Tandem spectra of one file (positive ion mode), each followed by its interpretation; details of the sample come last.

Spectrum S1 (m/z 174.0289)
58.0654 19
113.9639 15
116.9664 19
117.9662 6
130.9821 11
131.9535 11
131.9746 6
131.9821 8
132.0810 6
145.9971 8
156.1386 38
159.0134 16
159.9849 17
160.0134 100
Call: No confident match or formula. It comes off at 167 s.

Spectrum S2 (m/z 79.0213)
61.0109 22 C2H5S+ loss of H2O
62.0187 5
63.9979 64
79.0213 100 C2H7OS+ precursor
Call: Dimethyl sulfoxide, C[S+](C)[O-]; C2H6OS, [M+H]+. No standard was run. It comes off at 166 s.
Ranked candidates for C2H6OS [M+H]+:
- 0.90 Dimethyl sulfoxide, C[S+](C)[O-]
- 0.10 other

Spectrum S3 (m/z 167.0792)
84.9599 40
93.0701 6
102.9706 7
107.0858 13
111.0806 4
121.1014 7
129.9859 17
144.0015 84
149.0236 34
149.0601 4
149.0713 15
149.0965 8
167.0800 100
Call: The ion is C6H12N2NaO2+. This ion alone may not settle the call. It comes off at 168 s.

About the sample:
Instrument: Q Exactive HF
Preparation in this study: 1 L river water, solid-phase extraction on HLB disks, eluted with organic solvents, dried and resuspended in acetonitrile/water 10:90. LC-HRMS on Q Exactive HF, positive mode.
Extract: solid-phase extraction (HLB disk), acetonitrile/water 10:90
Setting: river, Luxembourg monitoring
Material: river surface water
Method: LC-HRMS Q Exactive HF, positive mode
Data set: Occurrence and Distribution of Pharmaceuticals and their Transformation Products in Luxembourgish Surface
